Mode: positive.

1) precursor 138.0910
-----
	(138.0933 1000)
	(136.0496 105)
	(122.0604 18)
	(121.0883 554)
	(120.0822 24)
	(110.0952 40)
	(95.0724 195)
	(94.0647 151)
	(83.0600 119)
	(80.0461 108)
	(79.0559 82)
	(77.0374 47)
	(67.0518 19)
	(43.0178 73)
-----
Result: Ranked ion formulas (unconfirmed): C8H12NO+ (score 0.91, explains 55%). Top candidate: [M+H]+ of C8H11NO. Assuming C8H12NO+: fragment formulas: 110.0952 C7H12N+, 94.0647 C6H8N+, 43.0178 C2H3O+. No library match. RT 4689 s.

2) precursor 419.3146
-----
	(419.3183 66) (C26H43O4+ precursor)
	(402.3312 83)
	(334.0576 42)
	(331.2918 21)
	(320.9274 44)
	(244.8909 42)
	(149.0693 25)
	(149.0230 841) (C8H5O3+)
	(99.0428 36)
	(97.0616 23)
	(85.1009 367) (C6H13+)
	(73.0654 24)
	(72.0894 34)
	(71.0857 1000) (C5H11+)
	(67.0556 56)
	(58.0738 66)
	(57.0708 667)
	(45.0451 336)
-----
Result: Tentatively Diisononyl phthalate, CC(C)CCCCCCOC(=O)c1ccccc1C(=O)OCCCCCCC(C)C or a related isomer (C26H42O4, [M+H]+). Class: Benzene and substituted derivatives. A better scan would help confirm this. RT 4692 s.
Candidates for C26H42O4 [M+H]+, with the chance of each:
0.66 Diisononyl phthalate, CC(C)CCCCCCOC(=O)c1ccccc1C(=O)OCCCCCCC(C)C
0.07 Bis(3,5,5-trimethylhexyl) phthalate, CC(CCOC(=O)c1ccccc1C(=O)OCCC(C)CC(C)(C)C)CC(C)(C)C
0.27 not listed

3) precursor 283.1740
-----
	(266.1977 52)
	(253.1353 31)
	(177.1224 63)
	(177.0841 58)
	(148.0639 35)
	(145.0974 27)
	(121.0991 28)
	(113.0555 34)
	(109.0663 77)
	(96.0550 131)
	(95.0844 29)
	(89.0574 147)
	(45.0344 1000) (C2H5O+)
	(43.0184 77) (C2H3O+)
	(41.0388 89) (C3H5+)
-----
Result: Tentatively Hexaethylene glycol, OCCOCCOCCOCCOCCOCCO (C12H26O7, [M+H]+). The call may need more than this one scan. RT 4679 s.
Candidates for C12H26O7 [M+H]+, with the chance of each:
0.62 Hexaethylene glycol, OCCOCCOCCOCCOCCOCCO
0.38 not listed

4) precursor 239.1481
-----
	(179.1239 103)
	(133.0838 71)
	(121.0869 24)
	(113.0582 55)
	(107.0784 21)
	(95.0844 51) (C7H11+)
	(89.0591 272) (C4H9O2+)
	(45.0342 1000) (C2H5O+)
-----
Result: Tentatively pentaethylene glycol, OCCOCCOCCOCCOCCO (C10H22O6, [M+H]+). Class: Organooxygen compounds. RT 4655 s.
Candidates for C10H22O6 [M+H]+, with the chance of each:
0.65 pentaethylene glycol, OCCOCCOCCOCCOCCO
0.35 not listed

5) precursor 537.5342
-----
	(537.5347 919) (C34H69N2O2+ precursor)
	(494.3214 44)
	(447.4213 28)
	(417.0322 23)
	(415.0196 40)
	(407.2266 37)
	(361.0209 29)
	(327.3291 26)
	(300.3061 181)
	(299.3060 1000) (C18H39N2O+)
	(283.2754 38)
	(282.2790 789) (C18H36NO+)
	(281.2950 794) (C18H37N2+)
	(281.2227 22)
	(281.0469 39)
	(254.2455 28)
	(211.1548 79)
	(147.0658 96)
	(133.0875 68)
	(107.0869 70)
	(95.0848 20)
	(45.0440 22)
-----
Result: Tentatively N-[2-(hexadecanoylamino)ethyl]hexadecanamide, CCCCCCCCCCCCCCCC(=O)NCCNC(=O)CCCCCCCCCCCCCCC or a related isomer (C34H68N2O2, [M+H]+). Class: Fatty Acyls. RT 4640 s.
Candidates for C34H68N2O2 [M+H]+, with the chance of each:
0.64 N-[2-(hexadecanoylamino)ethyl]hexadecanamide, CCCCCCCCCCCCCCCC(=O)NCCNC(=O)CCCCCCCCCCCCCCC
0.36 not listed

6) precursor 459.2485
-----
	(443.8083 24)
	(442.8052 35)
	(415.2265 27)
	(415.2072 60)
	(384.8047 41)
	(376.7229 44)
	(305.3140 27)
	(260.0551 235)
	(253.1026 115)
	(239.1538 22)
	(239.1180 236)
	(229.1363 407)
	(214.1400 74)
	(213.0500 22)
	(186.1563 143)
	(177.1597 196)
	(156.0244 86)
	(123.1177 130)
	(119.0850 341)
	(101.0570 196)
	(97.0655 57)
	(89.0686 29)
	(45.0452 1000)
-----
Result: Fragments with one fitting formula: 119.0850 C9H11+, 97.0655 C6H9O+. Formula: undetermined. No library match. RT 4713 s.

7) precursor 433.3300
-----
	(369.8176 32)
	(365.0982 33)
	(230.1419 61)
	(167.0340 97) (C8H7O4+)
	(149.0232 712) (C8H5O3+)
	(147.0798 69) (C10H11O+)
	(141.0453 34)
	(133.0864 65)
	(123.0803 63) (C8H11O+)
	(119.0845 60) (C9H11+)
	(99.1163 161) (C7H15+)
	(95.0860 75) (C7H11+)
	(85.1012 949) (C6H13+)
	(72.9492 26)
	(72.0891 41)
	(71.0854 1000) (C5H11+)
	(58.0749 55)
	(57.0703 829) (C4H9+)
	(45.0435 35)
	(43.0548 332) (C3H7+)
-----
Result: C27H45O4+; most likely C27H44O4 as [M+H]+. No structure assigned. Class: Benzene and substituted derivatives. RT 4630 s.
Candidates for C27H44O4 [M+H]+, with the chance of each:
0.14 CC(C)CCCCCCCOC(=O)c1ccccc1C(=O)OCCCCCCC(C)C
0.09 2-O-decyl 1-O-nonyl benzene-1,2-dicarboxylate, CCCCCCCCCCOC(=O)c1ccccc1C(=O)OCCCCCCCCC
0.77 not listed

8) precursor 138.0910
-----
	(138.0924 1000) (C8H12NO+ precursor)
	(122.0570 46)
	(121.0885 471) (C8H11N+•)
	(120.0762 35)
	(110.1159 10)
	(110.0948 100)
	(106.0654 61) (C7H8N+ (loss of CH4O))
	(96.0794 62)
	(95.0716 62)
	(93.0721 103)
	(81.0694 104) (C6H9+ (loss of C2H3NO))
	(77.0384 138) (C6H5+ (loss of C2H7NO))
	(67.0549 85) (C5H7+ (loss of C3H5NO))
	(43.0175 36) (C2H3O+ (loss of C6H9N))
-----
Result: C8H12NO+; most likely C8H11NO as [M+H]+. No structure assigned. RT 4652 s.
Candidates, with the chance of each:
0.25 2,4,6-Trimethylpyridine 1-oxide, Cc1cc(C)[n+]([O-])c(C)c1 as [M+H]+
0.13 1-hydroxy-2,4,5-trimethylpyridin-1-ium, Cc1cc(C)[n+](O)cc1C as [M]+
0.09 1-hydroxy-2,3,6-trimethylpyridin-1-ium, Cc1ccc(C)[n+](O)c1C as [M]+
0.07 1-hydroxy-2,3,4-trimethylpyridin-1-ium, Cc1cc[n+](O)c(C)c1C as [M]+
0.04 2,3,5-trimethyl-1-oxidopyridin-1-ium, Cc1cc(C)c(C)[n+]([O-])c1 as [M+H]+
0.42 not listed

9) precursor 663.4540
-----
	(663.4501 1000) (C42H64O4P+ precursor)
	(627.5801 28)
	(609.0838 37)
	(608.3954 169) (C38H57O4P+•)
	(607.3873 513) (C38H56O4P+ (loss of C4H8))
	(605.3989 45)
	(583.3397 32)
	(579.2131 95)
	(552.3260 158)
	(552.1274 22)
	(551.8755 28)
	(551.6142 27)
	(551.3254 465) (C34H48O4P+)
	(495.2562 232)
	(491.3733 46)
	(421.3236 115)
	(390.3059 12)
	(349.1596 127) (C26H21O+)
	(285.2712 203)
	(283.1869 36)
	(147.1032 99)
	(127.0736 59)
	(111.0798 16)
	(81.0698 148) (C6H9+)
	(73.0638 34) (C4H9O+)
-----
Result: C42H64O4P+; most likely C42H63O4P as [M+H]+. No structure assigned. Class: Organic phosphoric acids and derivatives. RT 4723 s.
Candidates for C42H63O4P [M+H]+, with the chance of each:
0.45 Tris(2,4-di-tert-butylphenyl)phosphate, CC(C)(C)c1ccc(OP(=O)(Oc2ccc(C(C)(C)C)cc2C(C)(C)C)Oc2ccc(C(C)(C)C)cc2C(C)(C)C)c(C(C)(C)C)c1
0.55 not listed

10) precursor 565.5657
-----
	(565.5640 1000) (C36H73N2O2+ precursor)
	(562.2913 71)
	(547.5387 44)
	(547.4739 34)
	(532.1975 25)
	(531.5193 23)
	(373.1682 53)
	(328.3323 82)
	(327.7000 25)
	(327.3361 667) (C20H43N2O+)
	(311.3114 78)
	(310.8925 33)
	(310.3087 624) (C20H40NO+)
	(309.3274 330) (C20H41N2+)
	(306.3720 34)
	(300.3052 39)
	(299.3050 771) (C18H39N2O+)
	(283.2808 89)
	(282.7273 31)
	(282.2794 367) (C18H36NO+)
	(281.2921 767)
	(241.2147 66) (C15H29O2+)
	(230.1720 28)
	(171.1726 74)
	(98.0672 31)
	(83.0849 34) (C6H11+)
	(45.0449 91)
	(44.0511 50)
-----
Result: [M+H]+ of C36H72N2O2; probably N-[2-(hexadecanoylamino)ethyl]octadecanamide, CCCCCCCCCCCCCCCCCC(=O)NCCNC(=O)CCCCCCCCCCCCCCC or a near isomer. RT 4645 s.
Candidates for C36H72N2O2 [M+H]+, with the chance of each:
0.71 N-[2-(hexadecanoylamino)ethyl]octadecanamide, CCCCCCCCCCCCCCCCCC(=O)NCCNC(=O)CCCCCCCCCCCCCCC
0.29 not listed

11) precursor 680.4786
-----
	(664.5438 20)
	(664.4534 212)
	(663.5488 35)
	(663.4501 1000) (C42H64O4P+ (loss of NH3))
	(608.3965 41)
	(607.3903 310) (C38H56O4P+ (loss of C4H11N))
	(575.5059 25)
	(551.3312 25)
	(551.1911 52)
	(439.2034 84) (C26H32O4P+)
	(437.3719 55) (C24H54O4P+)
	(357.3308 23)
	(45.0451 239)
-----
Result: Ion formula probably C42H67NO4P+. The call may need more than this one scan. RT 4642 s.
Candidates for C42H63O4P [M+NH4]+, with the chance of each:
0.43 Tris(2,4-di-tert-butylphenyl)phosphate, CC(C)(C)c1ccc(OP(=O)(Oc2ccc(C(C)(C)C)cc2C(C)(C)C)Oc2ccc(C(C)(C)C)cc2C(C)(C)C)c(C(C)(C)C)c1
0.57 not listed

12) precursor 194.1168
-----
	(194.1143 257)
	(135.0829 30)
	(135.0446 1000) (C8H7O2+ (loss of C3H9N))
	(107.0460 41)
	(60.0810 74) (C3H10N+)
	(58.0665 209)
-----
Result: Tentatively (4-carboxyphenyl)methyl-trimethylazanium, C[N+](C)(C)Cc1ccc(C(=O)O)cc1 (C11H16NO2, [M]+). RT 4601 s.
Candidates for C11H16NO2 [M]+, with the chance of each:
0.58 (4-carboxyphenyl)methyl-trimethylazanium, C[N+](C)(C)Cc1ccc(C(=O)O)cc1
0.06 (3-carboxyphenyl)methyl-trimethylazanium, C[N+](C)(C)Cc1cccc(C(=O)O)c1
0.36 not listed

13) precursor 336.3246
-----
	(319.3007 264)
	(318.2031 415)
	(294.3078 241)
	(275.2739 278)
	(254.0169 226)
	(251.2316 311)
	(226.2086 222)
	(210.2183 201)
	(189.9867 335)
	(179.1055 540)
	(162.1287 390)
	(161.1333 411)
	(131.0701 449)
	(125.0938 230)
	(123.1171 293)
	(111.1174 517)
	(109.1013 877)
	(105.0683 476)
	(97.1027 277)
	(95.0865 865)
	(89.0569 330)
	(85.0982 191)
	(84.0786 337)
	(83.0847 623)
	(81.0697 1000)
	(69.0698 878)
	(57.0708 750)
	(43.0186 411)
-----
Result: Ion formula probably C22H42NO+. RT 4714 s.

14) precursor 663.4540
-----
	(663.4529 894) (C42H64O4P+ precursor)
	(608.3907 361)
	(607.6010 29)
	(607.3899 1000) (C38H56O4P+ (loss of C4H8))
	(552.3340 137) (C34H49O4P+•)
	(551.3275 646) (C34H48O4P+)
	(543.4604 20)
	(496.2659 60)
	(495.2651 257) (C30H40O4P+)
	(439.2064 62)
	(167.1399 52)
	(100.1121 38)
	(45.0451 96)
-----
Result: Ion formula probably C42H64O4P+. The call may need more than this one scan. RT 4636 s.

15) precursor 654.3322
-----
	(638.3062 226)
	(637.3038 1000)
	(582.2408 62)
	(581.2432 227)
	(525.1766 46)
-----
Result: Precursor loses NH3 to 637.3038. Ranked ion formulas (unconfirmed): C36H46F2N3O6+ (score 0.25, explains 91%). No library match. RT 4622 s.

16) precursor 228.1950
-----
	(210.1763 24)
	(147.1152 117)
	(133.0946 55)
	(123.1144 110)
	(111.0794 65) (C7H11O+)
	(109.1009 356) (C8H13+)
	(105.0677 148)
	(97.1000 263)
	(95.1126 34)
	(95.0851 1000) (C7H11+)
	(83.0862 28)
	(81.0674 360)
	(71.0873 103)
	(69.0709 142)
	(67.0531 196) (C5H7+)
	(55.0540 210) (C4H7+)
-----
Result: Ion formula probably C13H26NO2+. The call may need more than this one scan. RT 4654 s.

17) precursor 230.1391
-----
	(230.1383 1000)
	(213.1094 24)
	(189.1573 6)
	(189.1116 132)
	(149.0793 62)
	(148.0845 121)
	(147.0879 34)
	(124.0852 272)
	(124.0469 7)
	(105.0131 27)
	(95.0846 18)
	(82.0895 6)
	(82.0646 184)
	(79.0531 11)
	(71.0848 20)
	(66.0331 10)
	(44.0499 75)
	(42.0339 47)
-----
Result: Ion formula probably C12H16N5+. The call may need more than this one scan. RT 4673 s.

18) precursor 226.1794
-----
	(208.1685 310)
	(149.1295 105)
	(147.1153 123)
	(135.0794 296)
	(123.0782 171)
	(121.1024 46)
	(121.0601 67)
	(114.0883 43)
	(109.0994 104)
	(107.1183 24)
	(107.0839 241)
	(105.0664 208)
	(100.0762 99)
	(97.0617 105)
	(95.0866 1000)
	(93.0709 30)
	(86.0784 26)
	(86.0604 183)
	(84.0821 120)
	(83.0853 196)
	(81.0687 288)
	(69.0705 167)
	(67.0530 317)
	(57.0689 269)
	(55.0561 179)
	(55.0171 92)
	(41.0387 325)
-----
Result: C13H24NO2+; most likely C13H23NO2 as [M+H]+. No structure assigned. RT 4691 s.

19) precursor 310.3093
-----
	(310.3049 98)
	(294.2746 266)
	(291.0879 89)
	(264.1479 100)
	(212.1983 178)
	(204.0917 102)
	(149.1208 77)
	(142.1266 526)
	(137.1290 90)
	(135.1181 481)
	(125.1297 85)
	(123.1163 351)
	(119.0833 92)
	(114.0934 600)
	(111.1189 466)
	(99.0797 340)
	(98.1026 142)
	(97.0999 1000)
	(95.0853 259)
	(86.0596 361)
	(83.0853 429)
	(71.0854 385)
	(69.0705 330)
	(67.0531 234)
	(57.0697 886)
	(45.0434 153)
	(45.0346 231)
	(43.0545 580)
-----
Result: Composition C20H40NO+; not identified further. RT 4708 s.

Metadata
Organism: Homo sapiens
MS platform: 6545 Q-TOF LC/MS
Study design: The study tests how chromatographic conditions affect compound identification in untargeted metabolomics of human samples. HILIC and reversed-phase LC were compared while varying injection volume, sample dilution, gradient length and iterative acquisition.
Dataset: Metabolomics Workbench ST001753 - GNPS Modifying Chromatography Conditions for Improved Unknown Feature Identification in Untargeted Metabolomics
